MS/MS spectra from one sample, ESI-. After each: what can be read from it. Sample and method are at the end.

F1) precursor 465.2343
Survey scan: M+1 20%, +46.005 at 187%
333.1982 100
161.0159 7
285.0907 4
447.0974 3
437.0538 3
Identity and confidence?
Tentative composition C21H37O11-. This scan alone may not settle the call. Some main peaks are unassigned, so the spectrum may be mixed. RT = 43.1 min Collision energy 35.

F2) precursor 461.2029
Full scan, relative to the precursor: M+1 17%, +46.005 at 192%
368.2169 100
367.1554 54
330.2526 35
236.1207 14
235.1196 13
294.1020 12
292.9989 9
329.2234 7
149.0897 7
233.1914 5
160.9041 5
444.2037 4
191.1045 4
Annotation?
Tentative composition C21H33O11-. Another ion of the same compound would help confirm this. RT = 43.4 min Collision energy 35.

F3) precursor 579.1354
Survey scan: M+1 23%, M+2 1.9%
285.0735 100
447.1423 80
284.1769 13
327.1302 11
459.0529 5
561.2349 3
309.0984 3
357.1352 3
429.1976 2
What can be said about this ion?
Ranked ion formulas (unconfirmed): C18H33N2O15P2- (90% of fragment height). RT = 43.4 min Collision energy 35.

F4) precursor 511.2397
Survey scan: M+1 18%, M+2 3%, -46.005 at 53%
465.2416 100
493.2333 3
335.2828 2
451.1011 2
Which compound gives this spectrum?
Composition C22H39O13-; not identified further. This scan alone may not settle the call. RT = 43.1 min Collision energy 35.

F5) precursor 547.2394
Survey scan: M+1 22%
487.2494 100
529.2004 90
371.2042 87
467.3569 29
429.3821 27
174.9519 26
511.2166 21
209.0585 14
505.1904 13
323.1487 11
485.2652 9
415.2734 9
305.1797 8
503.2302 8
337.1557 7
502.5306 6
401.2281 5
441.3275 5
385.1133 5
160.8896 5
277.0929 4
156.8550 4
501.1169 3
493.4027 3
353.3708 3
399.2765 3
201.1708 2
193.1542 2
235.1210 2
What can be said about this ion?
Tentative composition C25H39O13-. This scan alone may not settle the call. Some main peaks are unassigned, so the spectrum may be mixed. RT = 43.2 min Collision energy 35.

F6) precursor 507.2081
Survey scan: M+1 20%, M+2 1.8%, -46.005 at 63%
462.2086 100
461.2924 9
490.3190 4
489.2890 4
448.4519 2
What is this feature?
Tentative composition C22H35O13-. This scan alone may not settle the call. RT = 43.3 min Collision energy 35.

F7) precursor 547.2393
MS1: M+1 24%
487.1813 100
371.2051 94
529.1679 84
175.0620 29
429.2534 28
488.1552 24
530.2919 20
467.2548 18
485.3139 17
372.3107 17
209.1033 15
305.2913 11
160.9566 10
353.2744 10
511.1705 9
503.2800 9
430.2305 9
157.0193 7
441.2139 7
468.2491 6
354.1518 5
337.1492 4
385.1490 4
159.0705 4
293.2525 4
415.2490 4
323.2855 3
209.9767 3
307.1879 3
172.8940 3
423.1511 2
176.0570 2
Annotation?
Tentative composition C25H39O13-. RT = 43.3 min Collision energy 35.

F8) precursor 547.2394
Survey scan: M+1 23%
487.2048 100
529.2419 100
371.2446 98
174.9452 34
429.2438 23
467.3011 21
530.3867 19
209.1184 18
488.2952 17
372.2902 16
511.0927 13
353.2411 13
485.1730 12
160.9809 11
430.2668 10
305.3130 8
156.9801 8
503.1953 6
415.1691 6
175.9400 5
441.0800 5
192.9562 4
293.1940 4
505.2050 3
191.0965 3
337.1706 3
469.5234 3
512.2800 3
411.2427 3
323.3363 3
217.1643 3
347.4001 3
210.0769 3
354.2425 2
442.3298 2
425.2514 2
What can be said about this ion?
Tentative composition C25H39O13-. This scan alone may not settle the call. Some main peaks are unassigned, so the spectrum may be mixed. RT = 43.2 min Collision energy 35.

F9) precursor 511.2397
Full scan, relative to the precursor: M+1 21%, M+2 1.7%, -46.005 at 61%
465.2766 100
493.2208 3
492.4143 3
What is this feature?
Tentative composition C22H39O13-. Another ion of the same compound would help confirm this. Some main peaks are unassigned, so the spectrum may be mixed. RT = 43.1 min Collision energy 35.

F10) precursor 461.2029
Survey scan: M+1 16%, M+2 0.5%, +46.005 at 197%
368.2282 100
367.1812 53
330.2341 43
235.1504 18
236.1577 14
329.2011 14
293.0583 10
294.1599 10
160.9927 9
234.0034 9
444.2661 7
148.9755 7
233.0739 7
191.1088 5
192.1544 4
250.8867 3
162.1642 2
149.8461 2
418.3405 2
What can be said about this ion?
Tentative composition C21H33O11-. Another ion of the same compound would help confirm this. Some main peaks are unassigned, so the spectrum may be mixed. RT = 43.3 min Collision energy 35.

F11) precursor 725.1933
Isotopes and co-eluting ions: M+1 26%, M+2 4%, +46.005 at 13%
545.1795 100 C31H29O9-
563.1295 17
269.1559 11 C18H21O2-
431.2268 5
Annotation?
Composition C32H37O19-; not identified further. This scan alone may not settle the call. Confidence 0.94. RT = 43.3 min Collision energy 35.

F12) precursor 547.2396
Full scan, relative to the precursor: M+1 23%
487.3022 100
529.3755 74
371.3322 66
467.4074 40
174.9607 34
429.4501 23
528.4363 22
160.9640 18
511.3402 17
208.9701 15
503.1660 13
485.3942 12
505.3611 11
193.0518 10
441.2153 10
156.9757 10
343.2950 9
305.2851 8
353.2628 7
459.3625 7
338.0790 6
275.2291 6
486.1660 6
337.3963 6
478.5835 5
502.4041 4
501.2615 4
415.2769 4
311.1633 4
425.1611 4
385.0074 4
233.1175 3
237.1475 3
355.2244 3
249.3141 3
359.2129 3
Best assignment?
Tentative composition C25H39O13-. Some main peaks are unassigned, so the spectrum may be mixed. RT = 43.1 min Collision energy 35.

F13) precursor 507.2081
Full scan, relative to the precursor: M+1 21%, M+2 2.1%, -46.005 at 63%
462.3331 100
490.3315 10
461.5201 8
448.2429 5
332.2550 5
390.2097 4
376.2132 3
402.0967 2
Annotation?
Tentative composition C22H35O13-. This scan alone may not settle the call. Some main peaks are unassigned, so the spectrum may be mixed. RT = 43.2 min Collision energy 35.

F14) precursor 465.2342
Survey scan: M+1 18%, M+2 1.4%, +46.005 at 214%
333.2288 100 C17H33O6-
161.0293 7
437.1898 3
285.1907 3
233.1092 2
Which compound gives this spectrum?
Tentative composition C21H37O11-. This scan alone may not settle the call. Confidence 0.85. RT = 43.2 min Collision energy 35.

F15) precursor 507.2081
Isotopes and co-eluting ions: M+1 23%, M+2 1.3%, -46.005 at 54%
462.1748 100 C20H30O12-•
461.1819 13
Best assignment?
Tentative composition C22H35O13-. This scan alone may not settle the call. Confidence 0.87. RT = 43.2 min Collision energy 35.

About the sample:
Listed for the study as a whole: Petroselinum crispum, blank sample
Mass spectrometer: LTQ-FT (Thermo Fisher Scientific)
Sample metadata: treatment: greenhouse grown, 15N labeled; tissue: shoot; cultivar: Paramount; organism: Petroselinum crispum
Study: LC-MS analysis of parsley
